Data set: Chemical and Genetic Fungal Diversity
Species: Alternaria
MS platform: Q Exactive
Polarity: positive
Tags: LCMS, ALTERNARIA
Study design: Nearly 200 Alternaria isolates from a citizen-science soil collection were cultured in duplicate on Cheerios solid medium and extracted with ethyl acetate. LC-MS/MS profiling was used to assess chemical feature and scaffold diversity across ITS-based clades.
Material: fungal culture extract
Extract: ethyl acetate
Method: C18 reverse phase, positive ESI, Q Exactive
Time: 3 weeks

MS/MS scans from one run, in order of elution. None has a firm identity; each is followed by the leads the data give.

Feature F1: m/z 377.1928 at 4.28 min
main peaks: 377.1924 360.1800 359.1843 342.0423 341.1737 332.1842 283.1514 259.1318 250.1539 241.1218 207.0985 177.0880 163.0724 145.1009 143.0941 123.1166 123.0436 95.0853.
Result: Tentative composition C19H30NaO6+.
Peak formulas, by exact mass: m/z 95.0853 C7H11+; m/z 123.0436 C7H7O2+; m/z 123.1166 C9H15+; m/z 145.1009 C11H13+; m/z 163.0724 C8H12NaO2+; m/z 177.0880 C9H14NaO2+; m/z 207.0985 C10H16NaO3+; m/z 241.1218 C16H17O2+; m/z 259.1318 C16H19O3+; m/z 283.1514 C13H24NaO5+ (loss of C6H6O); m/z 377.1924 C19H30NaO6+ (precursor)

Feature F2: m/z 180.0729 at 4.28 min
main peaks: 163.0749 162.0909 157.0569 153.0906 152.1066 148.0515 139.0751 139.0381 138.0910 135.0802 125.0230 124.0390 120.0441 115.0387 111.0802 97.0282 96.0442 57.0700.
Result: Low-mass fragments fit 97.0282 C5H5O2+, 96.0442 C5H6NO+, 57.0700 C4H9+.

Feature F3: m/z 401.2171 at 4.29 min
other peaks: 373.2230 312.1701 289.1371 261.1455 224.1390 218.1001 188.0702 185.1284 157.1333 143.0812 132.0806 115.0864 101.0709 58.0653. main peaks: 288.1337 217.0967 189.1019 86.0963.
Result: [M+H]+ of C21H28N4O4; a weak lead is CC(C)CC1NC(=O)C(C)NC(=O)CNC(=O)C(=Cc2ccccc2)N(C)C1=O or something close to it. Class: Carboxylic acids and derivatives.
Peak formulas, by exact mass: m/z 58.0653 C3H8N+; m/z 86.0963 C5H12N+; m/z 115.0864 C5H11N2O+; m/z 132.0806 C9H10N+; m/z 143.0812 C6H11N2O2+; m/z 157.1333 C8H17N2O+; m/z 189.1019 C11H13N2O+; m/z 217.0967 C12H13N2O2+; m/z 224.1390 C11H18N3O2+; m/z 288.1337 C15H18N3O3+
Possible structures for C21H28N4O4 [M+H]+ (probability): CC(C)CC1NC(=O)C(C)NC(=O)CNC(=O)C(=Cc2ccccc2)N(C)C1=O 22%; CCC(C)C1NC(=O)C(C)NC(=O)CNC(=O)C(=Cc2ccccc2)N(C)C1=O (in silico) 3%; none of these 75%

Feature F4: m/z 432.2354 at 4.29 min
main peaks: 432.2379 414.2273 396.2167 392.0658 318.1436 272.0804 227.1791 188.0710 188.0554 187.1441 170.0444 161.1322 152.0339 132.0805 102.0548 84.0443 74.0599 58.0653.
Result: Tentative composition C24H34NO6+. This scan alone may not settle the call.
Peak formulas, by exact mass: m/z 58.0653 C3H8N+; m/z 74.0599 C3H8NO+; m/z 84.0443 C4H6NO+; m/z 102.0548 C4H8NO2+; m/z 132.0805 C9H10N+; m/z 152.0339 C7H6NO3+; m/z 161.1322 C12H17+; m/z 170.0444 C7H8NO4+; m/z 188.0554 C7H10NO5+; m/z 188.0710 C11H10NO2+; m/z 227.1791 C17H23+; m/z 396.2167 C24H30NO4+ (loss of 2 H2O); m/z 414.2273 C24H32NO5+ (loss of H2O); m/z 432.2379 C24H34NO6+ (precursor)

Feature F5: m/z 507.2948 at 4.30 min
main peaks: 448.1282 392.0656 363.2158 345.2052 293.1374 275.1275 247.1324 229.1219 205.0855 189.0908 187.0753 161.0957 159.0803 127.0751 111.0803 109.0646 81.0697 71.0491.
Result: Tentative composition C28H43O8+.
Peak formulas, by exact mass: m/z 71.0491 C4H7O+; m/z 81.0697 C6H9+; m/z 109.0646 C7H9O+; m/z 111.0803 C7H11O+; m/z 127.0751 C7H11O2+; m/z 159.0803 C11H11O+; m/z 161.0957 C11H13O+; m/z 187.0753 C12H11O2+; m/z 189.0908 C12H13O2+; m/z 205.0855 C12H13O3+; m/z 229.1219 C15H17O2+; m/z 247.1324 C15H19O3+; m/z 275.1275 C16H19O4+; m/z 293.1374 C16H21O5+; m/z 345.2052 C21H29O4+; m/z 363.2158 C21H31O5+

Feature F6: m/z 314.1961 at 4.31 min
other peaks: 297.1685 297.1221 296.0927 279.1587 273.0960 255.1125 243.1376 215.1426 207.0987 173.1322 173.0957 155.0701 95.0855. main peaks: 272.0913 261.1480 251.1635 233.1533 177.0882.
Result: Likely formula C16H24O5 ([M+NH4]+, ion C16H28NO5+).

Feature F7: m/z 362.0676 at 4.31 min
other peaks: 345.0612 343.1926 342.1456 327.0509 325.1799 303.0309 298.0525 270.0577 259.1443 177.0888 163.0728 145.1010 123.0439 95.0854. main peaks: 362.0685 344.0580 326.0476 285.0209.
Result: Likely formula C17H15NO6S ([M+H]+, ion C17H16NO6S+).
Peak formulas, by exact mass: m/z 123.0439 C7H7O2+; m/z 145.1010 C11H13+; m/z 270.0577 C15H12NO2S+ (loss of C2H4O4); m/z 285.0209 C15H9O4S+ (loss of C2H7NO2); m/z 298.0525 C16H12NO3S+ (loss of CH2O2 + H2O); m/z 303.0309 C15H11O5S+ (loss of C2H5NO); m/z 326.0476 C17H12NO4S+ (loss of 2 H2O); m/z 344.0580 C17H14NO5S+ (loss of H2O); m/z 362.0685 C17H16NO6S+ (precursor)

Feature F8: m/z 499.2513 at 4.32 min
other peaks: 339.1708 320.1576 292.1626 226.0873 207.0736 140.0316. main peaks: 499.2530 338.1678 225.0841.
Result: Tentative composition C24H36N4NaO6+.
Peak formulas, by exact mass: m/z 140.0316 C4H7NNaO3+; m/z 207.0736 C8H12N2NaO3+; m/z 225.0841 C8H14N2NaO4+; m/z 338.1678 C14H25N3NaO5+; m/z 499.2530 C24H36N4NaO6+ (precursor)

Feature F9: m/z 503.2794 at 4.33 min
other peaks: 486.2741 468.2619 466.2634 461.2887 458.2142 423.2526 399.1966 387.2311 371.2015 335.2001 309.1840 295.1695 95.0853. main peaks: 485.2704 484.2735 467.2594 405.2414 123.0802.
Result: Precursor loses H2O to 485.2704, 2 H2O to 467.2594. Low-mass fragments fit 123.0802 C8H11O+, 95.0853 C7H11+. Formula candidates: C27H44NaO5S+ 0.19.

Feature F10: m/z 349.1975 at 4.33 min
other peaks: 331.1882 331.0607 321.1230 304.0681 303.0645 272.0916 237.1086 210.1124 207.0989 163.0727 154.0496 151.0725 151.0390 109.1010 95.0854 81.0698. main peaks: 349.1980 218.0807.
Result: Tentative composition C18H30NaO5+. This scan alone may not settle the call.

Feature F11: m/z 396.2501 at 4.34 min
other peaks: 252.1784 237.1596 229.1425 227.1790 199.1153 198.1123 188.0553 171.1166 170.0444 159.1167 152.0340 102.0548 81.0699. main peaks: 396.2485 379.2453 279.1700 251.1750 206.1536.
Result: Tentative composition C20H34N3O5+.
Peak formulas, by exact mass: m/z 170.0444 C7H8NO4+; m/z 188.0553 C7H10NO5+; m/z 198.1123 C10H16NO3+; m/z 206.1536 C13H20NO+; m/z 227.1790 C17H23+; m/z 237.1596 C13H21N2O2+; m/z 251.1750 C14H23N2O2+; m/z 279.1700 C15H23N2O3+; m/z 379.2453 C20H33N3O4+•; m/z 396.2485 C20H34N3O5+ (precursor)

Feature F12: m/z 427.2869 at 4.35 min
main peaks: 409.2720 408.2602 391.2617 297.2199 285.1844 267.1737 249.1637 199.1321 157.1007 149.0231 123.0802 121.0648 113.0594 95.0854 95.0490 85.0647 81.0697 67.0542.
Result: Low-mass fragments fit 157.1007 C12H13+, 123.0802 C8H11O+, 121.0648 C8H9O+, 113.0594 C6H9O2+, 95.0854 C7H11+, 95.0490 C6H7O+, 85.0647 C5H9O+, 81.0697 C6H9+, 67.0542 C5H7+.

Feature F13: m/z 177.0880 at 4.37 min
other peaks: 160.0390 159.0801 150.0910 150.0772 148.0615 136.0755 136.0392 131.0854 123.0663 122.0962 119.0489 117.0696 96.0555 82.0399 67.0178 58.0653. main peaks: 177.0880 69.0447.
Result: Likely formula C7H8N6 ([M+H]+, ion C7H9N6+).
Peak formulas, by exact mass: m/z 69.0447 C3H5N2+; m/z 82.0399 C3H4N3+ (loss of C4H5N3); m/z 96.0555 C4H6N3+ (loss of C3H3N3); m/z 123.0663 C5H7N4+ (loss of C2H2N2); m/z 148.0615 C6H6N5+ (loss of CH3N); m/z 150.0772 C6H8N5+ (loss of HCN); m/z 177.0880 C7H9N6+ (precursor)

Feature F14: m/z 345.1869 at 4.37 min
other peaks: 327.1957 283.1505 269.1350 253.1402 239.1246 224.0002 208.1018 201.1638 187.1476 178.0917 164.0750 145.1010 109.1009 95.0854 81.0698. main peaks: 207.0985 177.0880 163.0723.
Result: Tentative composition C13H25N6O5+. Another ion of the same compound would help confirm this.
Peak formulas, by exact mass: m/z 163.0723 C6H7N6+; m/z 177.0880 C7H9N6+; m/z 239.1246 C9H15N6O2+; m/z 269.1350 C10H17N6O3+ (loss of C3H8O2)

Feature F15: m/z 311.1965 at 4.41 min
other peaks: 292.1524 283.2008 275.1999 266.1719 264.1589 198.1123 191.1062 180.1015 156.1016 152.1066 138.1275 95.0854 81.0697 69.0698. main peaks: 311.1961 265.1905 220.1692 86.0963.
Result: Tentative composition C16H27N2O4+. This scan alone may not settle the call.
Peak formulas, by exact mass: m/z 69.0698 C5H9+; m/z 81.0697 C6H9+; m/z 86.0963 C5H12N+; m/z 95.0854 C7H11+; m/z 138.1275 C9H16N+; m/z 152.1066 C9H14NO+; m/z 156.1016 C8H14NO2+; m/z 180.1015 C10H14NO2+; m/z 191.1062 C12H15O2+; m/z 198.1123 C10H16NO3+; m/z 220.1692 C14H22NO+ (loss of C2H5NO3); m/z 264.1589 C15H22NO3+ (loss of CH5NO); m/z 265.1905 C15H25N2O2+ (loss of CH2O2); m/z 283.2008 C15H27N2O3+ (loss of CO); m/z 311.1961 C16H27N2O4+ (precursor)

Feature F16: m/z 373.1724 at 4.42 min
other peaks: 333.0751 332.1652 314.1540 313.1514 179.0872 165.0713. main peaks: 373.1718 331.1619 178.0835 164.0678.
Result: Tentative composition C18H26N2NaO5+.
Peak formulas, by exact mass: m/z 164.0678 C7H11NNaO2+; m/z 178.0835 C8H13NNaO2+; m/z 313.1514 C16H22N2NaO3+ (loss of C2H4O2); m/z 331.1619 C16H24N2NaO4+ (loss of C2H2O); m/z 373.1718 C18H26N2NaO5+ (precursor)
Possible structures for C18H26N2O5 [M+Na]+ (probability): COC(=O)C(Cc1ccc(O)cc1)NC(=O)C(CC(C)C)NC(C)=O 6%; COc1ccc(N(CCC(=O)NCC2CCCO2)C(C)=O)c(OC)c1 5%; COc1ccc(N(CCNC(=O)C2CCOCC2)C(C)=O)c(OC)c1 4%; none of these 85%

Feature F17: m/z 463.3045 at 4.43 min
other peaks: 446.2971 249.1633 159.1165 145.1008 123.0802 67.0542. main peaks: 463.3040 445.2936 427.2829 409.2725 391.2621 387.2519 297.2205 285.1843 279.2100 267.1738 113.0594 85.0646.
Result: Likely formula C27H42O6 ([M+H]+, ion C27H43O6+).
Peak formulas, by exact mass: m/z 67.0542 C5H7+; m/z 85.0646 C5H9O+; m/z 113.0594 C6H9O2+; m/z 123.0802 C8H11O+; m/z 145.1008 C11H13+; m/z 159.1165 C12H15+; m/z 249.1633 C19H21+; m/z 285.1843 C19H25O2+; m/z 297.2205 C21H29O+; m/z 387.2519 C24H35O4+ (loss of C3H8O2); m/z 391.2621 C27H35O2+ (loss of H8O4); m/z 409.2725 C27H37O3+ (loss of 3 H2O); m/z 427.2829 C27H39O4+ (loss of 2 H2O); m/z 445.2936 C27H41O5+ (loss of H2O); m/z 463.3040 C27H43O6+ (precursor)

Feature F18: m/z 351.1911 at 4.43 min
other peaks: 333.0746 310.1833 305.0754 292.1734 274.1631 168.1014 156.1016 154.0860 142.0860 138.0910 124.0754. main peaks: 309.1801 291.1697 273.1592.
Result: Precursor loses C2H2O to 309.1801, C2H4O2 to 291.1697. Formula candidates: C18H27N2O5+ 0.68. If right, neutral C18H26N2O5, [M+H]+. Under C18H27N2O5+: main product ions: 309.1801 C16H25N2O4+, 291.1697 C16H23N2O3+, 273.1592 C16H21N2O2+, 156.1016 C8H14NO2+, 142.0860 C7H12NO2+.

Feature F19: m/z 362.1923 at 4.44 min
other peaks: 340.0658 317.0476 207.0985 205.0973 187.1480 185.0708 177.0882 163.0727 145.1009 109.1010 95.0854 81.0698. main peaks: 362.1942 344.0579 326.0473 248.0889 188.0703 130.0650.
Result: Likely formula C18H29NO5 ([M+Na]+, ion C18H29NNaO5+). This scan alone may not settle the call.
Peak formulas, by exact mass: m/z 81.0698 C6H9+; m/z 95.0854 C7H11+; m/z 109.1010 C8H13+; m/z 130.0650 C9H8N+; m/z 145.1009 C11H13+; m/z 163.0727 C8H12NaO2+; m/z 177.0882 C9H14NaO2+; m/z 187.1480 C14H19+; m/z 188.0703 C11H10NO2+; m/z 207.0985 C10H16NaO3+; m/z 248.0889 C11H15NNaO4+; m/z 362.1942 C18H29NNaO5+ (precursor)

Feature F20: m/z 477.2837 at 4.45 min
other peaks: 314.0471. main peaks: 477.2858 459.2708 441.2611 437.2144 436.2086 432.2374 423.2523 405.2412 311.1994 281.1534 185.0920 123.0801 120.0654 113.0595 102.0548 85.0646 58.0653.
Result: The ion is C27H41O7+.

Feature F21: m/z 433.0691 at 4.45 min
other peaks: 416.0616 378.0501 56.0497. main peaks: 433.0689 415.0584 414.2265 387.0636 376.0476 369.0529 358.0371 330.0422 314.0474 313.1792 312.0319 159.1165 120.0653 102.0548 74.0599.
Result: Likely formula C19H16N2O8S ([M+H]+, ion C19H17N2O8S+).
Peak formulas, by exact mass: m/z 56.0497 C3H6N+; m/z 74.0599 C3H8NO+; m/z 102.0548 C4H8NO2+; m/z 312.0319 C16H10NO4S+; m/z 314.0474 C16H12NO4S+; m/z 330.0422 C16H12NO5S+; m/z 358.0371 C17H12NO6S+ (loss of C2H5NO2); m/z 369.0529 C18H13N2O5S+ (loss of CH2O2 + H2O); m/z 376.0476 C17H14NO7S+ (loss of C2H3NO); m/z 387.0636 C18H15N2O6S+ (loss of CH2O2); m/z 415.0584 C19H15N2O7S+ (loss of H2O); m/z 433.0689 C19H17N2O8S+ (precursor)

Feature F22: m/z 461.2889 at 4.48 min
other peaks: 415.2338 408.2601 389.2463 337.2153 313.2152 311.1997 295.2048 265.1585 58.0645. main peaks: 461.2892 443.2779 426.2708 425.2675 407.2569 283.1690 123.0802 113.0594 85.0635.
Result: Likely formula C27H40O6 ([M+H]+, ion C27H41O6+).
Peak formulas, by exact mass: m/z 113.0594 C6H9O2+; m/z 123.0802 C8H11O+; m/z 283.1690 C19H23O2+; m/z 295.2048 C21H27O+; m/z 311.1997 C21H27O2+; m/z 313.2152 C21H29O2+; m/z 389.2463 C27H33O2+ (loss of H8O4); m/z 407.2569 C27H35O3+ (loss of 3 H2O); m/z 425.2675 C27H37O4+ (loss of 2 H2O); m/z 443.2779 C27H39O5+ (loss of H2O); m/z 461.2892 C27H41O6+ (precursor)

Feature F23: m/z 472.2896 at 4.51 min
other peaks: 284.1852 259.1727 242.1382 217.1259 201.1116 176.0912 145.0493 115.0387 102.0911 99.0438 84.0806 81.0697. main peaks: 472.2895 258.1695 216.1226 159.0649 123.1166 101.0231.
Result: Tentative composition C24H42NO8+. This scan alone may not settle the call.
Peak formulas, by exact mass: m/z 81.0697 C6H9+; m/z 84.0806 C5H10N+; m/z 99.0438 C5H7O2+; m/z 101.0231 C4H5O3+; m/z 102.0911 C5H12NO+; m/z 115.0387 C5H7O3+; m/z 123.1166 C9H15+; m/z 145.0493 C6H9O4+; m/z 159.0649 C7H11O4+; m/z 176.0912 C7H14NO4+; m/z 201.1116 C10H17O4+; m/z 216.1226 C10H18NO4+; m/z 258.1695 C13H24NO4+; m/z 472.2895 C24H42NO8+ (precursor)

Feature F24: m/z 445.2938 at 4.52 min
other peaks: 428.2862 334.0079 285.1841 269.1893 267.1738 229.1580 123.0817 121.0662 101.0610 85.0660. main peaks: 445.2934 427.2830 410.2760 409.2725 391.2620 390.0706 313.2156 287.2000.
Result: Likely formula C27H40O5 ([M+H]+, ion C27H41O5+).
Peak formulas, by exact mass: m/z 229.1580 C16H21O+; m/z 267.1738 C19H23O+; m/z 269.1893 C19H25O+; m/z 285.1841 C19H25O2+; m/z 287.2000 C19H27O2+; m/z 313.2156 C21H29O2+; m/z 391.2620 C27H35O2+ (loss of 3 H2O); m/z 409.2725 C27H37O3+ (loss of 2 H2O); m/z 427.2830 C27H39O4+ (loss of H2O); m/z 445.2934 C27H41O5+ (precursor)

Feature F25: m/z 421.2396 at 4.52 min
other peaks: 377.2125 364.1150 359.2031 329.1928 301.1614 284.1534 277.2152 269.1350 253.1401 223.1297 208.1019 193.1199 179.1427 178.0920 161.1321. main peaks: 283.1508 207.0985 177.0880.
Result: [M+H]+ of C16H32N6O7, probably COCOCN(COC)c1nc(N(COC)COC)nc(N(COC)COC)n1.
Peak formulas, by exact mass: m/z 177.0880 C7H9N6+; m/z 179.1427 C12H19O+; m/z 207.0985 C8H11N6O+; m/z 301.1614 C11H21N6O4+; m/z 329.1928 C13H25N6O4+ (loss of C3H8O3)
Possible structures for C16H32N6O7 [M+H]+ (probability): COCOCN(COC)c1nc(N(COC)COC)nc(N(COC)COC)n1 76%; none of these 24%
